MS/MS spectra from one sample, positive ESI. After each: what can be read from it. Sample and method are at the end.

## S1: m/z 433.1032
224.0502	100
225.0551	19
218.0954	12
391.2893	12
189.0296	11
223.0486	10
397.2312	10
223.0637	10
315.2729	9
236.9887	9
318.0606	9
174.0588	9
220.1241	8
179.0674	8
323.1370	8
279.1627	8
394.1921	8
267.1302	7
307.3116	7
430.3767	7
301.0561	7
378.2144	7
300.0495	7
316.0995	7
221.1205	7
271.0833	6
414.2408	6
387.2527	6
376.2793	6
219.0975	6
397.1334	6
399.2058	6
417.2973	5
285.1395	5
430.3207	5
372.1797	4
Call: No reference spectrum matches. Ranked ion formulas (unconfirmed): C18H22N2NaO7S+ (70% of fragment height). Retention time: 399 s.

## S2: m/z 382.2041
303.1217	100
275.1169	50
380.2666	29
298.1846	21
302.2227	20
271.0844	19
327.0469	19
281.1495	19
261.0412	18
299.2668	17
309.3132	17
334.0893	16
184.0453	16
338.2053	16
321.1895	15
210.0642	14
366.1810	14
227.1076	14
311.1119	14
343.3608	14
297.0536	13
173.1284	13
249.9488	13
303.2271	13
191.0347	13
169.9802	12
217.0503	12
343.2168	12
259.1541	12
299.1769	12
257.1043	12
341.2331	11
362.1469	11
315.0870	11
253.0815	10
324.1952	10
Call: Best ion formula, uncertain: C20H32NO4S+. A better scan would help confirm this. Much of the strong signal is not assigned to this ion. Retention time: 424 s.

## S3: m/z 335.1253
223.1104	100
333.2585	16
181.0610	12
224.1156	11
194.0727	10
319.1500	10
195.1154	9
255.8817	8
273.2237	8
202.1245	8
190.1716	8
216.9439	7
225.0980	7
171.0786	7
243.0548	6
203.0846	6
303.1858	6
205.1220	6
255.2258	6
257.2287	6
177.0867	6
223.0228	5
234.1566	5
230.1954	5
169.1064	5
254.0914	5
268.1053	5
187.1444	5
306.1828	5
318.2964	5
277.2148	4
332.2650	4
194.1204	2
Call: Best ion formula, uncertain: C19H20NaO4+. Possibly formed in the source. Retention time: 417 s.

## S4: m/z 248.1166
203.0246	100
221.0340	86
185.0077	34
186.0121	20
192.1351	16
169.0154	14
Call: Best ion formula, uncertain: C10H19ClN3O2+. A better scan would help confirm this. Much of the strong signal is not assigned to this ion. Retention time: 410 s.

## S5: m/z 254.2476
172.1690	100	C10H22NO+ (C6H10 lost)
254.2496	27	C16H32NO+ (precursor)
173.1729	14
173.2015	4
220.1281	3
234.1533	2
167.0624	2
Call: Composition C16H32NO+; not identified further. A better scan would help confirm this. Retention time: 423 s.
Chance of each structure for C16H31NO [M+H]+: 18% N-cyclohexyldecanamide, CCCCCCCCCC(=O)NC1CCCCC1; 82% none of these

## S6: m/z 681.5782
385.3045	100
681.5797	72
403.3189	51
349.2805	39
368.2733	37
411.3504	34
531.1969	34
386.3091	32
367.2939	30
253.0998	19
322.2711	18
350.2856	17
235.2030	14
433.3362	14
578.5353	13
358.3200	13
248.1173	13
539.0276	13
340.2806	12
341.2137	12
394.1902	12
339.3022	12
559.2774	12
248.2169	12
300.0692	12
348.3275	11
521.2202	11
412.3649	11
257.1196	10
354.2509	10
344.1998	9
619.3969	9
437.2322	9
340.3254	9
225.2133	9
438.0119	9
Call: Best ion formula, uncertain: C40H77N2O6+. A better scan would help confirm this. Retention time: 409 s.

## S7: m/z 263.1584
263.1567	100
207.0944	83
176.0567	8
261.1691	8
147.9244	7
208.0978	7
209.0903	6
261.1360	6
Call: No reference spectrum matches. Ranked ion formulas (unconfirmed): C15H23N2S+ (36% of fragment height). Retention time: 413 s.

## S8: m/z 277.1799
235.1695	100	C15H23O2+ (C2H2O lost)
236.1679	28
179.1087	24
180.1157	9
219.1353	8
224.9524	8
221.1172	7	C13H17O3+ (C4H8 lost)
204.1881	7
220.1339	7
231.0732	6
195.0846	6
201.0508	5
228.9818	5
259.1628	4
268.1745	4
183.1117	4
251.0891	4
254.1763	4
266.1190	3
235.9533	3
Call: Composition C17H25O3+; not identified further. A better scan would help confirm this. Retention time: 407 s.
Chance of each structure for C17H24O3 [M+H]+: 8% (3,6-ditert-butyl-2-formylphenyl) acetate, CC(=O)Oc1c(C(C)(C)C)ccc(C(C)(C)C)c1C=O; 3% (2,6-ditert-butyl-4-formylphenyl) acetate, CC(=O)Oc1c(C(C)(C)C)cc(C=O)cc1C(C)(C)C; 3% CC(=O)OC=C1C=C(C(C)(C)C)C(=O)C(C(C)(C)C)=C1; 86% none of these

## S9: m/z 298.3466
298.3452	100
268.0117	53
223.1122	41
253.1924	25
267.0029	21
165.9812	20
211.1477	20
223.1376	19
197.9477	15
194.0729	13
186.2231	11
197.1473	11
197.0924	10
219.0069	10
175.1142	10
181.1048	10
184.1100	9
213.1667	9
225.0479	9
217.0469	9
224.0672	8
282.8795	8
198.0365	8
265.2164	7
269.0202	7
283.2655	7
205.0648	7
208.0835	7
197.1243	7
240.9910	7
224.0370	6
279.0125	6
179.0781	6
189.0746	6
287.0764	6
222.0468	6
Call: Best ion formula, uncertain: C20H44N+. Much of the strong signal is not assigned to this ion. Retention time: 418 s.

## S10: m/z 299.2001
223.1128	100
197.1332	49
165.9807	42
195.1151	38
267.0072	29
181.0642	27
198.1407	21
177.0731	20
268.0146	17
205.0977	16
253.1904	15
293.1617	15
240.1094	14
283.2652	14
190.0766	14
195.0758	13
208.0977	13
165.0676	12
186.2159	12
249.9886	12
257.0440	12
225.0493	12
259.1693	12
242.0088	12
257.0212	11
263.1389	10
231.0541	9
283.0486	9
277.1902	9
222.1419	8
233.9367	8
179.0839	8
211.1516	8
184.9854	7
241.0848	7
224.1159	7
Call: Best ion formula, uncertain: C20H27O2+. Much of the strong signal is not assigned to this ion. Retention time: 419 s.

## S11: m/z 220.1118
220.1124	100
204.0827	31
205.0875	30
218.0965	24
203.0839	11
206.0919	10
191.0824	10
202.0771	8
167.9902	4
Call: Composition C16H14N+; not identified further. A better scan would help confirm this. Retention time: 401 s.

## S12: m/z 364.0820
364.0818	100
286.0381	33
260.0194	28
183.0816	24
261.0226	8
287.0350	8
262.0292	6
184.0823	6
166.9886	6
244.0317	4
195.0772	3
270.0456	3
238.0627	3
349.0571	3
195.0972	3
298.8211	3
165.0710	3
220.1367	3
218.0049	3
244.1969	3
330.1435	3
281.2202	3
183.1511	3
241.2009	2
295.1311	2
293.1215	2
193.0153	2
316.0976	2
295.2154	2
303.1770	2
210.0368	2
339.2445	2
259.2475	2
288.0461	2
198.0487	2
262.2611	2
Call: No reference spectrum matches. Ranked ion formulas (unconfirmed): C15H19NNaO6S+ (71% of fragment height). Retention time: 421 s.

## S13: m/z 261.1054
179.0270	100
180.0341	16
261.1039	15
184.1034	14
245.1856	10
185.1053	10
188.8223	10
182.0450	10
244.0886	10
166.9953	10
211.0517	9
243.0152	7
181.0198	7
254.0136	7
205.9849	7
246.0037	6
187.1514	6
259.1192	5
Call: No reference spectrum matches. Ranked ion formulas (unconfirmed): C14H17N2OS+ (24% of fragment height). Retention time: 396 s.

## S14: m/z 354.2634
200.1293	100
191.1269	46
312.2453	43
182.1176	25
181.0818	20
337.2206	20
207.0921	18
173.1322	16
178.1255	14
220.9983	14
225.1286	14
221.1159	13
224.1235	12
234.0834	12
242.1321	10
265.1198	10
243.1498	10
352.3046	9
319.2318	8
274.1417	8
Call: Composition C20H36NO4+; not identified further. Retention time: 399 s.

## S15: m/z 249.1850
193.1225	100	C12H17O2+ (C4H8 lost)
233.1541	32	C15H21O2+ (CH4 lost)
194.1276	18
249.1830	13	C16H25O2+ (precursor)
175.1101	10
217.1153	9
219.1393	7
208.0830	7
237.0808	6
195.1273	6
231.1757	6
213.0109	5
234.0959	5
223.1017	5
230.9806	4
214.1681	3
Call: Best ion formula, uncertain: C16H25O2+. Retention time: 396 s.

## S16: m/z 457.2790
211.1331	100	C12H19O3+
229.1438	22	C12H21O4+
193.1232	19
221.0813	14	C12H13O4+
212.1366	11
321.1709	6
193.0855	5	C11H13O3+
175.1141	5
230.1465	5
175.0763	5
359.0976	3
439.2714	3
339.1753	3
211.1938	2
203.0685	2
455.3951	2
Call: Composition C24H41O8+; not identified further. A better scan would help confirm this. Retention time: 409 s.

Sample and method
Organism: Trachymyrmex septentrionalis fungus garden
MS platform: maXis
Method: C18 reversed phase, ESI, maXis Q-TOF
Material: fungus garden
Extract: dichloromethane/methanol
Data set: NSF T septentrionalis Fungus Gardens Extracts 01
